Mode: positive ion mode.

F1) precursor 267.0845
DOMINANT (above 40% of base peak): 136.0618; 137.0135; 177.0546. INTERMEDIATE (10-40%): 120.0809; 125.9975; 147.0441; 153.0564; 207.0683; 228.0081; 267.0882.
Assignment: By mass alone: 120.0809 C8H10N+. Formula: undetermined. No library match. Retention time: 0.6 min.

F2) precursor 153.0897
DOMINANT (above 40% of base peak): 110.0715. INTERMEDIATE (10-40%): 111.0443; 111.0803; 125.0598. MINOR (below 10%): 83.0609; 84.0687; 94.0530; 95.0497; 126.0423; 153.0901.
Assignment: Ion C9H13O2+, likely [M+H]+ of C9H12O2; structure open. Retention time: 0.3 min.

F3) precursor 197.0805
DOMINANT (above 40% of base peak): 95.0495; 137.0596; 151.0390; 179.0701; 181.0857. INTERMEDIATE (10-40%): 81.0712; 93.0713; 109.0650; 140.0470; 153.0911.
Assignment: Tentatively Cantharidin, CC12C(=O)OC(=O)C1(C)C1CCC2O1 (C10H12O4, [M+H]+). (p = 0.57). Retention time: 0.4 min.
Peaks: 95.0495 C6H7O+; 109.0650 C7H9O+; 137.0596 C8H9O2+; 140.0470 C7H8O3+•; 151.0390 C8H7O3+; 179.0701 C10H11O3+
Possible structures for C10H12O4 [M+H]+ (probability): Cantharidin, CC12C(=O)OC(=O)C1(C)C1CCC2O1, p=0.57; none of these, p=0.43

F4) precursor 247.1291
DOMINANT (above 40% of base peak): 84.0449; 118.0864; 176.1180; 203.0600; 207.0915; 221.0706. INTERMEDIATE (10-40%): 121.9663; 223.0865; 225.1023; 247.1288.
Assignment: Ion C10H19N2O5+, likely [M+H]+ of C10H18N2O5; structure open. Some main peaks are unassigned, so the spectrum may be mixed. Retention time: 0.5 min.

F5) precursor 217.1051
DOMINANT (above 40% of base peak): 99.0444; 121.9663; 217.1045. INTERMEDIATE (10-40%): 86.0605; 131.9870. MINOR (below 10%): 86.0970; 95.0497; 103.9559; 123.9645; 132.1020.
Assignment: By mass alone: 86.0605 C4H8NO+. Formula: undetermined. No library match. Retention time: 0.5 min.

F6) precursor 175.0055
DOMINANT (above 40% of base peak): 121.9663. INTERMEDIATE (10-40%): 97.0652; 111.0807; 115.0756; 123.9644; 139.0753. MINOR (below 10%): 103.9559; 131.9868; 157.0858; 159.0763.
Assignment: Tentative formulas, best first: C6H7O4S+, score 0.14. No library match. Retention time: 0.6 min.

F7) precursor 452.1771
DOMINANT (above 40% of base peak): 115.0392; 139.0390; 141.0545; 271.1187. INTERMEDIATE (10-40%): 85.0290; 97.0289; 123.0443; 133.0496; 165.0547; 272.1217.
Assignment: Tentatively COc1cc(OC2OC(COC3OCC(O)(CO)C3O)C(O)C(O)C2O)ccc1O or a related isomer (C18H26O12, [M+NH4]+). (p = 0.51). Retention time: 0.6 min.
Peaks: 85.0290 C4H5O2+; 97.0289 C5H5O2+; 115.0392 C5H7O3+; 123.0443 C7H7O2+; 133.0496 C5H9O4+; 139.0390 C7H7O3+; 141.0545 C7H9O3+; 165.0547 C9H9O3+; 271.1187 C13H19O6+

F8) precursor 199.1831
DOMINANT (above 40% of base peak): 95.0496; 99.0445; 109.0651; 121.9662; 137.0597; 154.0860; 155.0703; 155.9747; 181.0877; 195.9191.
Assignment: Formula: undetermined. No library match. Retention time: 0.5 min.

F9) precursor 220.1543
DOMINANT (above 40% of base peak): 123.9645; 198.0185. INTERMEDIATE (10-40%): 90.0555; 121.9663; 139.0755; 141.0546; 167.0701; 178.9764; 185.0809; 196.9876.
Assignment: Best ion formula, uncertain: C10H22NO4+. This scan alone may not settle the call. Some main peaks are unassigned, so the spectrum may be mixed. Retention time: 0.6 min.

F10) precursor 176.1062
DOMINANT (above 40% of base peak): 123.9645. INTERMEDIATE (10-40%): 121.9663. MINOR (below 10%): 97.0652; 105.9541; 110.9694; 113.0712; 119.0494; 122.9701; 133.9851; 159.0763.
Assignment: Best ion formula, uncertain: C11H14NO+. This scan alone may not settle the call. Some main peaks are unassigned, so the spectrum may be mixed. Retention time: 0.5 min.

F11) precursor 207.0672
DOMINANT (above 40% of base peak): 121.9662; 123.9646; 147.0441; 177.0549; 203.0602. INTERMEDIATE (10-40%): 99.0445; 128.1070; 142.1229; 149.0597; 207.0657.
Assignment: By mass alone: 99.0445 C5H7O2+. Formula: undetermined. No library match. Retention time: 0.5 min.

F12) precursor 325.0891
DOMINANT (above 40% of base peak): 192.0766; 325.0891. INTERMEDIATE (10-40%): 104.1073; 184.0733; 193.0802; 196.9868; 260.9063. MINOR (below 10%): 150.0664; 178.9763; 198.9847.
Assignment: Best ion formula, uncertain: C13H18NaO8+. (p = 0.85). Retention time: 0.5 min.
Peaks: 184.0733 C9H12O4+•; 198.9847 C5H4NaO7+; 325.0891 C13H18NaO8+ (precursor)

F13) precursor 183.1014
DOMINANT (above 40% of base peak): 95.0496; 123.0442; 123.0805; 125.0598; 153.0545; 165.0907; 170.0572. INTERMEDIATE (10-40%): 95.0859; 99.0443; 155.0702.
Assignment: Ion C10H15O3+, likely [M+H]+ of C10H14O3; structure open. (p = 0.85). Retention time: 0.4 min.
Peaks: 95.0496 C6H7O+; 95.0859 C7H11+; 99.0443 C5H7O2+; 123.0442 C7H7O2+; 125.0598 C7H9O2+; 153.0545 C8H9O3+; 155.0702 C8H11O3+; 165.0907 C10H13O2+

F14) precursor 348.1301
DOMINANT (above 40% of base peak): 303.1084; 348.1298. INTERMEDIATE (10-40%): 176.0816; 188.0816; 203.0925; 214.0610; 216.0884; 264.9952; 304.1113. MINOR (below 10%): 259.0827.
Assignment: Likely Kinetin Riboside, OCC1OC(n2cnc3c(NCc4ccco4)ncnc32)C(O)C1O or a close isomer (C15H17N5O5, [M+H]+). (p = 0.89). Retention time: 0.6 min.
Peaks: 176.0816 C9H10N3O+; 188.0816 C10H10N3O+; 214.0610 C11H8N3O2+; 216.0884 C10H10N5O+; 259.0827 C12H11N4O3+; 303.1084 C14H15N4O4+; 348.1298 C15H18N5O5+ (precursor)
Possible structures for C15H17N5O5 [M+H]+ (probability): Kinetin Riboside, OCC1OC(n2cnc3c(NCc4ccco4)ncnc32)C(O)C1O, p=0.47; CC#Cc1nc(N)c2c(C(N)=O)cn(C3OC(CO)C(O)C3O)c2n1, p=0.06; none of these, p=0.47

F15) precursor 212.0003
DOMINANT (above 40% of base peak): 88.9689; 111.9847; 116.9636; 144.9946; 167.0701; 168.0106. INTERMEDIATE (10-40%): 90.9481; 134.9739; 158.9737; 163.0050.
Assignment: Likely iron adduct ion: FeC7H10NO3+. (p = 0.93). Retention time: 0.6 min.

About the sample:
Listed for the study as a whole: Homo sapiens, environmental samples
Instrument: Orbitrap (Q-Exactive)
Study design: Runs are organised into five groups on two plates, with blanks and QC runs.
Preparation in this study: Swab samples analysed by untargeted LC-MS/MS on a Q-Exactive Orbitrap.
Material: swab
